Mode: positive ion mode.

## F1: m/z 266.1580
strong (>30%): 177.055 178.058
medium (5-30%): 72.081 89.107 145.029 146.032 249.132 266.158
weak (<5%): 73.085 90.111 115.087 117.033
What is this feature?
Losses from the precursor: NH3 to 249.132. Small ions: 89.107 C4H13N2+, 72.081 C4H10N+. Elutes at 2.5 min.

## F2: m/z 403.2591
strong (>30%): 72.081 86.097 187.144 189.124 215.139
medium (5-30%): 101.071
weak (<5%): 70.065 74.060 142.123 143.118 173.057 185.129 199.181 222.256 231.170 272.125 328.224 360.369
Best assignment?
Tentative formulas, best first: C23H35N2O4+ (score 0.69, explains 88%). Top candidate: [M+H]+ of C23H34N2O4. Assuming C23H35N2O4+: fragment formulas: 231.170 C11H23N2O3+, 215.139 C10H19N2O3+, 189.124 C8H17N2O3+, 187.144 C9H19N2O2+, 101.071 C4H9N2O+, 86.097 C5H12N+, 72.081 C4H10N+. Elutes at 2.6 min.

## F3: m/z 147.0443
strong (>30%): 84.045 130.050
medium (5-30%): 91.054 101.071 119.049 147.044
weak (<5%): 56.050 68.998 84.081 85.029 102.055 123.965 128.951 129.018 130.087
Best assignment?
The ion is C9H7O2+. Much of the strong signal is not assigned to this ion. Elutes at 2.6 min.

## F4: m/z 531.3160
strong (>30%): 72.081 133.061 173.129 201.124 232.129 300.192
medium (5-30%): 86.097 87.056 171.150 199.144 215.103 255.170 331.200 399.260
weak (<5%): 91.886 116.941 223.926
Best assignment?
Small ions: 173.129 C8H17N2O2+, 171.150 C9H19N2O+, 87.056 C3H7N2O+, 86.097 C5H12N+, 72.081 C4H10N+. Elutes at 2.8 min.

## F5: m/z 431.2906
strong (>30%): 86.097 [C5H12N+] 185.165 [C10H21N2O+] 213.160 [C11H21N2O2+]
medium (5-30%): 72.081 [C4H10N+] 219.134 [C9H19N2O4+]
weak (<5%): 69.070 70.066 91.887 116.071 157.134 199.181 201.124 227.175 247.127 268.203 269.205 298.177 326.245
Best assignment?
Ion formula probably C25H39N2O4+. (p = 0.51). Elutes at 2.8 min.

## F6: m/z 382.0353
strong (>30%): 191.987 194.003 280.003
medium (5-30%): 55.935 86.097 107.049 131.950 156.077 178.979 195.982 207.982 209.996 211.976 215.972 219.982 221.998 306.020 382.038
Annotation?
Small ions: 156.077 C6H10N3O2+, 107.049 C7H7O+, 86.097 C5H12N+. Elutes at 2.8 min.

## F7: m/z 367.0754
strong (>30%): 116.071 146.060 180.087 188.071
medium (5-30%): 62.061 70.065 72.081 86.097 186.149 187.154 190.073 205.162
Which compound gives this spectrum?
Tentative formulas, best first: C13H16N2NaO9+ (score 0.58, explains 74%). Top candidate: [M+Na]+ of C13H16N2O9. Assuming C13H16N2NaO9+: fragment formulas: 188.071 C11H10NO2+, 146.060 C9H8NO+, 116.071 C5H10NO2+, 86.097 C5H12N+, 72.081 C4H10N+, 70.065 C4H8N+, 62.061 C2H8NO+. Elutes at 2.9 min.

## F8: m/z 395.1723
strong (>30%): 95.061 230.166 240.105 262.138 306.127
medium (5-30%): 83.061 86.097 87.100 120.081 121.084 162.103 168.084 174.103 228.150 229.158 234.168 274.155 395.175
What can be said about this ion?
Small ions: 174.103 C10H12N3+, 120.081 C8H10N+, 95.061 C5H7N2+, 86.097 C5H12N+, 83.061 C4H7N2+. Often a marker: 120.081 (phenylalanine immonium), 86.097 (leucine or isoleucine immonium); isomers are possible. Elutes at 3.0 min.

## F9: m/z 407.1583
strong (>30%): 245.096 [C10H17N2O3S+]
medium (5-30%): 84.044 [C4H6NO+] 86.097 [C5H12N+] 116.017 [C4H6NOS+] 129.103 [C6H13N2O+] 130.050 [C5H8NO3+] 144.012 [C5H6NO2S+] 145.061 [C5H9N2O3+] 153.067 [C7H9N2O2+] 162.022 [C5H8NO3S+] 175.091 [C7H15N2OS+] 177.034 199.071 [C8H11N2O4+] 323.197
weak (<5%): 84.081 [C5H10N+] 164.108 188.071 [C11H10NO2+] 299.107 [C13H19N2O4S+]
Best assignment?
Ion formula probably C15H27N4O7S+. (p = 0.53). Elutes at 3.0 min.

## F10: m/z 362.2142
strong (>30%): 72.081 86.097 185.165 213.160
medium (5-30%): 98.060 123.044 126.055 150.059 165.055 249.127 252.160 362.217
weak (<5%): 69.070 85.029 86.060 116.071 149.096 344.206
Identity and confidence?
Small ions: 126.055 C6H8NO2+, 123.044 C7H7O2+, 98.060 C5H8NO+, 86.097 C5H12N+, 72.081 C4H10N+. Often a marker: 86.097 (leucine or isoleucine immonium); isomers are possible. Elutes at 3.0 min.

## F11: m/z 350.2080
strong (>30%): 86.097 [C5H12N+] 116.071 [C5H10NO2+] 120.081 [C8H10N+] 233.165 [C14H21N2O+]
medium (5-30%): 70.066 [C4H8N+] 72.081 [C4H10N+] 207.114 [C11H15N2O2+] 237.123 [C12H17N2O3+] 261.160 [C15H21N2O2+]
weak (<5%): 56.050 69.070 [C5H9+] 74.972 129.102 139.051 151.950 233.188 235.108 309.922
Best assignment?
[M+H]+ of C18H27N3O4; a weak lead is Phe-Ile-Ala, CCC(C)C(NC(=O)C(N)Cc1ccccc1)C(=O)NC(C)C(=O)O or something close to it. Likely class: Polypeptides. (p = 0.51). Elutes at 3.1 min.
Chance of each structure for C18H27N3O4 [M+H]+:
  Phe-Ile-Ala, CCC(C)C(NC(=O)C(N)Cc1ccccc1)C(=O)NC(C)C(=O)O (6%)
  Leu-Phe-Ala, CC(C)CC(N)C(=O)NC(Cc1ccccc1)C(=O)NC(C)C(=O)O (6%)
  Ile-Phe-Ala, CCC(C)C(N)C(=O)NC(Cc1ccccc1)C(=O)NC(C)C(=O)O (4%)
  Phe-Ala-Ile, CCC(C)C(NC(=O)C(C)NC(=O)C(N)Cc1ccccc1)C(=O)O (3%)
  other (81%)

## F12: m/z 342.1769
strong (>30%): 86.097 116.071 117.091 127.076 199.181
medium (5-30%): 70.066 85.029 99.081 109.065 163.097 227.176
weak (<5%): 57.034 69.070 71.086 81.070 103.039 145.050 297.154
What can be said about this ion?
Small ions: 163.097 C7H15O4+, 127.076 C7H11O2+, 117.091 C6H13O2+, 116.071 C5H10NO2+, 109.065 C7H9O+, 99.081 C6H11O+, 86.097 C5H12N+, 85.029 C4H5O2+, 70.066 C4H8N+. Often a marker: 86.097 (leucine or isoleucine immonium); isomers are possible. Tentative formulas, best first: C13H28NO9+ (score 0.22, explains 83%). Elutes at 3.1 min.

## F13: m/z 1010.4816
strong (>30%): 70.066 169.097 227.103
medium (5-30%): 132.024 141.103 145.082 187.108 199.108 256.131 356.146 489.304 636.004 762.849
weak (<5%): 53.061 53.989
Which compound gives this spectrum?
Small ions: 169.097 C8H13N2O2+, 141.103 C7H13N2O+, 70.066 C4H8N+. Often a marker: 70.066 (proline immonium); isomers are possible. Elutes at 3.2 min.

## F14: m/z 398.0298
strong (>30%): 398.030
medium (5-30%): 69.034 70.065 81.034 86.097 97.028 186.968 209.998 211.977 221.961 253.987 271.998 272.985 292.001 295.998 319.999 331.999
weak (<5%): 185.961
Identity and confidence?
Small ions: 97.028 C5H5O2+, 86.097 C5H12N+, 81.034 C5H5O+, 70.065 C4H8N+, 69.034 C4H5O+. Often a marker: 86.097 (leucine or isoleucine immonium), 70.065 (proline immonium); isomers are possible. Elutes at 3.2 min.

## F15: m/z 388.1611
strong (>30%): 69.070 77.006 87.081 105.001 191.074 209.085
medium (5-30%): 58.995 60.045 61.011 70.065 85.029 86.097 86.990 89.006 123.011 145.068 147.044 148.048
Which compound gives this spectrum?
Small ions: 87.081 C5H11O+, 86.097 C5H12N+, 85.029 C4H5O2+, 70.065 C4H8N+, 69.070 C5H9+, 60.045 C2H6NO+. Tentative formulas, best first: C18H30NO4S2+ (score 0.19, explains 97%). Elutes at 3.2 min.

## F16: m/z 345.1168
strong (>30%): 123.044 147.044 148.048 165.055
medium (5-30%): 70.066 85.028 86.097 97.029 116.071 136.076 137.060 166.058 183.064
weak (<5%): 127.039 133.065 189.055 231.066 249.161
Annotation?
Small ions: 136.076 C8H10NO+, 123.044 C7H7O2+, 116.071 C5H10NO2+, 97.029 C5H5O2+, 86.097 C5H12N+, 85.028 C4H5O2+, 70.066 C4H8N+. Often a marker: 86.097 (leucine or isoleucine immonium); isomers are possible. Elutes at 3.2 min.

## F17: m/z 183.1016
strong (>30%): 133.065 [C9H9O+] 137.060 [C8H9O2+]
medium (5-30%): 105.070 [C8H9+] 113.964 123.044 [C7H7O2+] 141.959 165.091 [C10H13O2+]
weak (<5%): 56.943 69.034 72.938 79.054 85.028 97.969 105.034 122.036 123.081 131.974 159.969
What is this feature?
[M+H]+ of C10H14O3; best candidate, uncertain: Dihydroconiferyl alcohol, COc1cc(CCCO)ccc1O. Likely class: Phenols. (p = 0.68). Elutes at 3.3 min.
Chance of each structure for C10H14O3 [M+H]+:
  Dihydroconiferyl alcohol, COc1cc(CCCO)ccc1O (68%)
  5-(3-Hydroxypropyl)-2-methoxyphenol, COc1ccc(CCCO)cc1O (6%)
  other (26%)

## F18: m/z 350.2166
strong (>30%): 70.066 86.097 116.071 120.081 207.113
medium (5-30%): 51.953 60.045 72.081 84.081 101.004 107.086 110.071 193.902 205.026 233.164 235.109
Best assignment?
Small ions: 120.081 C8H10N+, 116.071 C5H10NO2+, 107.086 C8H11+, 86.097 C5H12N+, 84.081 C5H10N+, 72.081 C4H10N+, 70.066 C4H8N+, 60.045 C2H6NO+. Often a marker: 120.081 (phenylalanine immonium), 86.097 (leucine or isoleucine immonium), 70.066 (proline immonium); isomers are possible. Elutes at 3.3 min.

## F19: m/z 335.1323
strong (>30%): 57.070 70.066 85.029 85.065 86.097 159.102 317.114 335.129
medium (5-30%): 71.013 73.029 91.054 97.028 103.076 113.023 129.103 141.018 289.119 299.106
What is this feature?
Small ions: 159.102 C8H15O3+, 141.018 C6H5O4+, 129.103 C6H13N2O+, 113.023 C5H5O3+, 103.076 C5H11O2+, 97.028 C5H5O2+, 91.054 C7H7+, 86.097 C5H12N+, 85.065 C5H9O+, 85.029 C4H5O2+, 73.029 C3H5O2+, 71.013 C3H3O2+, 70.066 C4H8N+, 57.070 C4H9+. Often a marker: 91.054 (benzyl or tropylium), 86.097 (leucine or isoleucine immonium), 70.066 (proline immonium); isomers are possible. Elutes at 3.3 min.

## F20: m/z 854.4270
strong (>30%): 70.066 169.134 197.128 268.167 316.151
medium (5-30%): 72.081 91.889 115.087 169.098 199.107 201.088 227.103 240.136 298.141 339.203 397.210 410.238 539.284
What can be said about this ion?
Small ions: 169.134 C9H17N2O+, 115.087 C5H11N2O+, 72.081 C4H10N+, 70.066 C4H8N+. Often a marker: 70.066 (proline immonium); isomers are possible. Elutes at 3.4 min.

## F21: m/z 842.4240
strong (>30%): 85.029 [C4H5O2+] 127.039 [C6H7O3+] 145.050 [C6H9O4+] 163.060 [C6H11O5+]
medium (5-30%): 69.034 [C4H5O+] 91.039 [C3H7O3+] 97.029 [C5H5O2+] 109.029 [C6H5O2+] 251.149 [C11H23O6+] 325.114 [C12H21O10+]
weak (<5%): 61.029 73.029 81.034 99.044 159.891 169.178 302.101 600.329
Identity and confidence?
Likely formula C17H32O11 ([2M+NH4]+, ion C34H68NO22+). Likely class: Fatty Acyls. This ion alone may not settle the call. (p = 0.86). Elutes at 3.4 min.

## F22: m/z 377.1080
strong (>30%): 129.055 [C6H9O3+]
medium (5-30%): 85.029 [C4H5O2+] 105.018 [C3H5O4+] 109.029 [C6H5O2+] 127.039 [C6H7O3+] 159.029 [C6H7O5+] 234.124
weak (<5%): 69.034 70.066 81.034 [C5H5O+] 87.008 97.029 [C5H5O2+] 99.044 101.060 116.071 120.081 137.060 145.050
Annotation?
[M+H]+ of C15H20O11; a weak lead is Furaneol 4-(6-malonylglucoside), CC1=C(OC2OC(COC(=O)CC(=O)O)C(O)C(O)C2O)C(=O)C(C)O1 or something close to it. (p = 0.53). Elutes at 3.5 min.
Chance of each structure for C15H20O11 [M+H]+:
  Furaneol 4-(6-malonylglucoside), CC1=C(OC2OC(COC(=O)CC(=O)O)C(O)C(O)C2O)C(=O)C(C)O1 (53%)
  CC1=C(OC2OC(COC(=O)CC(=O)O)C(O)C(O)C2O)OC(C)C1=O (5%)
  other (42%)

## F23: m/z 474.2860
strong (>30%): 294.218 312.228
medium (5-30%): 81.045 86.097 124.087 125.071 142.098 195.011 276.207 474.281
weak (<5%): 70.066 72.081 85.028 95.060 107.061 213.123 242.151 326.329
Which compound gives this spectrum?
Small ions: 142.098 C6H12N3O+, 125.071 C6H9N2O+, 124.087 C6H10N3+, 86.097 C5H12N+, 81.045 C4H5N2+. Often a marker: 86.097 (leucine or isoleucine immonium); isomers are possible. Elutes at 3.5 min.

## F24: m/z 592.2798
strong (>30%): 85.029 [C4H5O2+] 127.039 [C6H7O3+] 145.050 [C6H9O4+]
medium (5-30%): 70.065 86.097 91.039 [C3H7O3+] 97.029 [C5H5O2+] 109.029 [C6H5O2+] 163.061 [C6H11O5+] 325.115
weak (<5%): 61.029 [C2H5O2+] 69.034 72.081 81.034 99.045 201.124 251.149 289.093
Which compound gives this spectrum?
Likely formula C23H42O16 ([M+NH4]+, ion C23H46NO16+). (p = 0.88). Elutes at 3.5 min.

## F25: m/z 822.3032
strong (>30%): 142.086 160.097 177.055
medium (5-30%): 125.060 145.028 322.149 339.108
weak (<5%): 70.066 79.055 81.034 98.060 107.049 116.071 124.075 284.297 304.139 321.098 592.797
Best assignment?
Small ions: 160.097 C7H14NO3+, 142.086 C7H12NO2+, 125.060 C7H9O2+. Elutes at 3.6 min.

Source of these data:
Instrument: Q Exactive
Run details: material: Tomato; extract: methanol-water 1:1; method: reverse phase C18, positive ESI, Q Exactive
Project: Burger ingredients common human diet
MassIVE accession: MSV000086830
